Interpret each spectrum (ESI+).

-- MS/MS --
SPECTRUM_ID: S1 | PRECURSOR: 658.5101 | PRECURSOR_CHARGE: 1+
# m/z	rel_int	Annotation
89.0596	100	C4H9O2+
133.0864	64	C6H13O3+
301.2083	36
316.0369	42
Assignment: C33H72NO11+; most likely C33H68O11 as [M+NH4]+. No structure assigned. RT 609 s. Energy setting: 30.
Chance of each structure for C33H68O11 [M+NH4]+: C13-Alcohol-10-ethoxylate, CCCCCCCCCCCCCOCCOCCOCCOCCOCCOCCOCCOCCOCCOCCO, p=0.18 | CCCCCCCOCCOCCOCCOCCOCCOCCOCCOCCOCCOCCOCCCCCC, p=0.03 | none of these, p=0.79

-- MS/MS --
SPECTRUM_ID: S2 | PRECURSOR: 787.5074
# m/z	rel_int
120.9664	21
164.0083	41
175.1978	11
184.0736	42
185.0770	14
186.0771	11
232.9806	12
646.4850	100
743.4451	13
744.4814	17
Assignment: Ion formula C43H74NNaO8P+; adduct and structure open. The selected precursor is its M+1 isotope peak. RT 613 s. Energy setting: 30.

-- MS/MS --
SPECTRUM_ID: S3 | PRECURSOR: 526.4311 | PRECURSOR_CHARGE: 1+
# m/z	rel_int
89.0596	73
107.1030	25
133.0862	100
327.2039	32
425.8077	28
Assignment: Best ion formula, uncertain: C27H60NO8+. RT 616 s. Energy setting: 30.

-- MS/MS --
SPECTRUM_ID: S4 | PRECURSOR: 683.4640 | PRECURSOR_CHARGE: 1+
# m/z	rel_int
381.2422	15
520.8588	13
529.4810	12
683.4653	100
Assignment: Ion formula C43H64NaO5+; adduct and structure open. This ion alone may not settle the call. RT 616 s. Energy setting: 30.

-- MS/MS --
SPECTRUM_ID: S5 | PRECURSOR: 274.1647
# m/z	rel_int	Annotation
137.9745	65
193.1226	95	C12H17O2+ (loss of CH7NO3)
205.1979	63
239.1280	100	C13H19O4+ (loss of H2O + NH3)
Assignment: Best ion formula, uncertain: C13H24NO5+. A better scan would help confirm this. RT 609 s. Energy setting: 30.

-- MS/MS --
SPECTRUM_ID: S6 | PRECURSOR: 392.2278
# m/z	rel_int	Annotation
50.9637	8
66.0258	9
71.0855	15	C5H11+
88.1118	9
101.0595	8	C5H9O2+
109.0647	9	C7H9O+
149.0231	100	C8H5O3+
150.0267	41
167.0344	13	C8H7O4+
228.8439	9
Assignment: [M+NH4]+ of C18H30O8; a weak lead is CCC=CCC1C(CC(=O)O)CCC1OC1OC(CO)C(O)C(O)C1O or something close to it. This spectrum alone may not be enough to confirm it. The spectrum may be mixed. RT 613 s. Energy setting: 30.
Chance of each structure for C18H30O8 [M+NH4]+: CCC=CCC1C(CC(=O)O)CCC1OC1OC(CO)C(O)C(O)C1O, p=0.27 | CCC=CCC1CCC(OC2OC(CO)C(O)C(O)C2O)C1CC(=O)O, p=0.04 | none of these, p=0.69

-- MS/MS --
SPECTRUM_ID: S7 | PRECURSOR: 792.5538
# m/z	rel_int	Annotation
86.0964	20	C5H12N+
95.0853	12	C7H11+
119.0854	12	C9H11+
146.9818	49
170.0575	19	C4H13NO4P+
184.0735	100	C5H15NO4P+
339.2896	28	C21H39O3+
609.4882	26	C40H65O4+
623.5052	37	C44H65NO+•
733.4792	23	C42H70O8P+ (loss of C3H9N)
Assignment: C45H79NO8P+; most likely C45H78NO8P as [M+H]+. No structure assigned. RT 607 s. Energy setting: 30.
Chance of each structure for C45H78NO8P [M+H]+: PE-NMe2(18:2(9Z,12Z)/20:4(5Z,8Z,11Z,14Z)), CCCCCC=CCC=CCC=CCC=CCCCC(=O)OC(COC(=O)CCCCCCCC=CCC=CCCCCC)COP(=O)(O)OCCN(C)C, p=0.25 | PE-NMe2(20:4(5Z,8Z,11Z,14Z)/18:2(9Z,12Z)), CCCCCC=CCC=CCC=CCC=CCCCC(=O)OCC(COP(=O)(O)OCCN(C)C)OC(=O)CCCCCCCC=CCC=CCCCCC, p=0.23 | none of these, p=0.52

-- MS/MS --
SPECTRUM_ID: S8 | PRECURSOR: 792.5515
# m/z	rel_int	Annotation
86.0962	30	C5H12N+
95.0859	5	C7H11+
146.9816	100	C2H5NaO4P+
184.0730	46
587.5044	34	C41H65NO+•
609.4849	100
610.4888	10
623.5030	5	C41H67O4+
733.4776	38	C40H71NaO8P+ (loss of C3H9N)
792.5479	24	C43H80NNaO8P+ precursor
Assignment: Best ion formula, uncertain: C43H80NNaO8P+. RT 613 s. Energy setting: 30.

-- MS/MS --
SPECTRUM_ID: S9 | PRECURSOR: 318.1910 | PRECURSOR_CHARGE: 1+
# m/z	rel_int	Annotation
97.0569	40
97.0646	92	C6H9O+
99.0436	100	C5H7O2+
115.0751	56	C6H11O2+
Assignment: Best ion formula, uncertain: C15H28NO6+. RT 607 s. Energy setting: 30.

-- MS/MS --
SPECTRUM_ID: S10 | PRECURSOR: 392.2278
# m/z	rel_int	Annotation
71.0857	10	C5H11+
97.0651	14	C6H9O+
149.0229	100	C8H5O3+
150.0265	40
167.0341	15	C8H7O4+
169.1775	7
217.9673	8
320.2443	8
Assignment: [M+NH4]+ of C18H30O8; a weak lead is CCC=CCC1C(CC(=O)O)CCC1OC1OC(CO)C(O)C(O)C1O or something close to it. This spectrum alone may not be enough to confirm it. The spectrum may be mixed. RT 607 s. Energy setting: 30.
Chance of each structure for C18H30O8 [M+NH4]+: CCC=CCC1C(CC(=O)O)CCC1OC1OC(CO)C(O)C(O)C1O, p=0.27 | CCC=CCC1CCC(OC2OC(CO)C(O)C(O)C2O)C1CC(=O)O, p=0.04 | none of these, p=0.69

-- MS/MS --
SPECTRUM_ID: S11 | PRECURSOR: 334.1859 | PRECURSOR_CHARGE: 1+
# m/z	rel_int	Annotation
59.0496	49	C3H7O+
97.0645	75	C6H9O+
113.0597	100	C6H9O2+
127.9503	50
326.8258	55
Assignment: Ion formula C15H28NO7+; adduct and structure open. A better scan would help confirm this. RT 614 s. Energy setting: 30.

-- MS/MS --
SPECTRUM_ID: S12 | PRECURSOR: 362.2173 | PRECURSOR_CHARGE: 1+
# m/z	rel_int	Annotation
97.0646	100	C6H9O+
99.0437	91	C5H7O2+
99.9543	93
294.9008	79
Assignment: Best ion formula, uncertain: C17H32NO7+. RT 610 s. Energy setting: 30.
Chance of each structure for C17H28O7 [M+NH4]+: [6-oxo-6-(2-prop-2-enoyloxyethoxy)hexyl] 6-hydroxyhexanoate, C=CC(=O)OCCOC(=O)CCCCCOC(=O)CCCCCO, p=0.34 | none of these, p=0.66

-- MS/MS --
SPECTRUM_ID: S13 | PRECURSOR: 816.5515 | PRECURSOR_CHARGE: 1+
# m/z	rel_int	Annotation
86.0963	22	C5H12N+
146.9816	53	C2H5NaO4P+
184.0734	8
327.2898	5
611.5018	10	C40H67O4+
633.4850	100
634.4871	13
757.4762	28	C42H71NaO8P+ (loss of C3H9N)
816.5518	17	C45H80NNaO8P+ precursor
Assignment: C45H80NNaO8P+; most likely C45H80NO8P as [M+Na]+. No structure assigned. Likely class: Glycerophospholipids. RT 608 s. Energy setting: 30.

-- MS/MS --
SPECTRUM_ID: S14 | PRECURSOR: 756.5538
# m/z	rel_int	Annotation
146.9830	3
184.0731	100	C5H15NO4P+
633.4860	6
Assignment: C42H79NO8P+; most likely C42H78NO8P as [M+H]+. No structure assigned. Likely class: Glycerophospholipids. RT 616 s. Energy setting: 30.

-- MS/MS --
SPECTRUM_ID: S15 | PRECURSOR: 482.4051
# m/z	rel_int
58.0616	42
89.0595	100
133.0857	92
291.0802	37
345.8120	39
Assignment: C25H56NO7+; most likely C25H52O7 as [M+NH4]+. No structure assigned. A better scan would help confirm this. RT 612 s. Energy setting: 30.
Chance of each structure for C25H52O7 [M+NH4]+: CCCCCCCCCCCCCOCCOCCOCCOCCOCCOCCO, p=0.34 | none of these, p=0.66

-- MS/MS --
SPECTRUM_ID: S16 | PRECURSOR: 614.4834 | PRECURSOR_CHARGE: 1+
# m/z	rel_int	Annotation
89.0600	83	C4H9O2+
96.9109	44
133.0860	100	C6H13O3+
356.2090	43
485.7557	54
Assignment: C31H68NO10+; most likely C31H64O10 as [M+NH4]+. No structure assigned. RT 615 s. Energy setting: 30.
Chance of each structure for C31H64O10 [M+NH4]+: CCCCCCCCCCCCCOCCOCCOCCOCCOCCOCCOCCOCCOCCO, p=0.18 | none of these, p=0.82

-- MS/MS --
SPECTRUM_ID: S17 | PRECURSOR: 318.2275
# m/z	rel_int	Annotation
97.0647	100	C6H9O+
99.0439	75	C5H7O2+
101.0597	86	C5H9O2+
164.0038	73
251.1896	74
256.7487	63
Assignment: Best ion formula, uncertain: C16H32NO5+. A better scan would help confirm this. The spectrum may be mixed. RT 612 s. Energy setting: 30.

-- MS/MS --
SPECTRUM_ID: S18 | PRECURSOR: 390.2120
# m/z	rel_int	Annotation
62.9372	12
133.1563	14
140.0892	14
149.0227	100	C8H5O3+
167.0340	15	C8H7O4+
353.0173	13
Assignment: Best ion formula, uncertain: C18H32NO8+. A better scan would help confirm this. The spectrum may be mixed. RT 608 s. Energy setting: 30.

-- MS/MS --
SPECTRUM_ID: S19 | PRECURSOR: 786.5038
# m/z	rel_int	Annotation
120.9661	39
164.0088	45	C2H8NNaO4P+
184.0731	100
185.0757	29
186.0787	35
339.2874	8
623.5039	16	C41H67O4+
645.4853	97
646.4905	14
743.4658	19
Assignment: Best ion formula, uncertain: C43H74NNaO8P+. RT 613 s. Energy setting: 30.

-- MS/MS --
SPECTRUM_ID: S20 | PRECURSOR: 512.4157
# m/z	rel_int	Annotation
67.9660	36
89.0599	100	C4H9O2+
115.9588	43
133.0856	60	C6H13O3+
173.0027	34
279.0328	36
Assignment: Best ion formula, uncertain: C26H58NO8+. RT 609 s. Energy setting: 30.
Chance of each structure for C26H54O8 [M+NH4]+: Dodecylheptaglycol, CCCCCCCCCCCCOCCOCCOCCOCCOCCOCCOCCO, p=0.39 | CCCCCCOCCOCCOCCOCCOCCOCCOCCOCCCCCC, p=0.05 | CCCCCCCOCCOCCOCCOCCOCCOCCOCCOCCCCC, p=0.04 | none of these, p=0.52

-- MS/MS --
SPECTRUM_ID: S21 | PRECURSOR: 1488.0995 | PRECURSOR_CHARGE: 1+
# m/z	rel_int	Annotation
184.0731	100	C5H15NO4P+
185.0767	7
744.5630	4
745.5537	7
Assignment: Best ion formula, uncertain: C82H157N2O16P2+. RT 608 s. Energy setting: 30.

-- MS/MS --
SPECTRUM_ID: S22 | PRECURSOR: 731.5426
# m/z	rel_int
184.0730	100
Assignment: Tentatively the lipid PC 32:2 (C40H76NO8P, [M+H]+). The selected precursor is its M+1 isotope peak. RT 614 s. Energy setting: 30.

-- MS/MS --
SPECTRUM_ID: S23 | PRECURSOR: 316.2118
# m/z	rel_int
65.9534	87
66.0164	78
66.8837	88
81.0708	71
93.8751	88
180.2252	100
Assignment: Best ion formula, uncertain: C16H30NO5+. A better scan would help confirm this. Much of the strong signal is not assigned to this ion. The spectrum may be mixed. RT 615 s. Energy setting: 30.

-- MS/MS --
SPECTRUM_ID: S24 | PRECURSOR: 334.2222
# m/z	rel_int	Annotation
69.0697	54	C5H9+
97.0647	100	C6H9O+
101.0595	57	C5H9O2+
Assignment: Best ion formula, uncertain: C16H32NO6+. The spectrum may be mixed. RT 613 s. Energy setting: 30.

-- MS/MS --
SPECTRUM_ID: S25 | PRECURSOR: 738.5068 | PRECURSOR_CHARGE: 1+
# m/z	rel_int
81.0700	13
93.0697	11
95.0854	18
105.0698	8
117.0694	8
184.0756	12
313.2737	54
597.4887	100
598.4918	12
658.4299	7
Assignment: Ion formula C41H73NO8P+; adduct and structure open. RT 614 s. Energy setting: 30.

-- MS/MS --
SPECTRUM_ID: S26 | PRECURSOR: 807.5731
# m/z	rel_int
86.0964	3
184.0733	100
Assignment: Probably PC 38:6, C46H80NO8P, as [M+H]+. The selected precursor is its M+1 isotope peak. RT 611 s. Energy setting: 30.

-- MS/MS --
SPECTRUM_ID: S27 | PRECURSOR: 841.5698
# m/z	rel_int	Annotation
184.0731	100	C5H15NO4P+
185.0768	13
201.8824	3
783.5654	8	C43H80N2O8P+ (loss of C2H2O2)
Assignment: Best ion formula, uncertain: C45H82N2O10P+. The spectrum may be mixed. RT 610 s. Energy setting: 30.

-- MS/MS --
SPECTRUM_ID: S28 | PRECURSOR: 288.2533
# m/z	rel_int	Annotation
88.0756	30	C4H10NO+
104.0038	29
106.0865	100	C4H12NO2+
199.1731	27
209.0018	25
211.2565	26
Assignment: [M+H]+ of C16H33NO3; a weak lead is Lauryl diethanolamide, CCCCCCCCCCCC(=O)N(CCO)CCO or something close to it. RT 607 s. Energy setting: 30.
Chance of each structure for C16H33NO3 [M+H]+: Lauryl diethanolamide, CCCCCCCCCCCC(=O)N(CCO)CCO, p=0.54 | none of these, p=0.46

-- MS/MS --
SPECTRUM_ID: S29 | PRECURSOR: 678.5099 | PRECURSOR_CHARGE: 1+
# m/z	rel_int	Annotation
81.0698	43	C6H9+
91.0542	42	C7H7+
93.0698	47	C7H9+
95.0857	43	C7H11+
119.0856	60	C9H11+
131.0858	64	C10H11+
133.1015	42	C10H13+
159.1167	50	C12H15+
201.1643	61	C15H21+
359.2567	100	C23H35O3+
Assignment: Best ion formula, uncertain: C43H68NO5+. RT 609 s. Energy setting: 30.

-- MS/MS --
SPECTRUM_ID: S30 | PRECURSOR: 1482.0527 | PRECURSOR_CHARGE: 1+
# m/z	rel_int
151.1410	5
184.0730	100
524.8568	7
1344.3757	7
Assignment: Best ion formula, uncertain: C80H152N2NaO16P2+. RT 608 s. Energy setting: 30.

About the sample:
MS platform: Thermo Orbitrap ID-X Tribrid
Method: positive mode lipidomics, C18
Run type: pooled QC
Sample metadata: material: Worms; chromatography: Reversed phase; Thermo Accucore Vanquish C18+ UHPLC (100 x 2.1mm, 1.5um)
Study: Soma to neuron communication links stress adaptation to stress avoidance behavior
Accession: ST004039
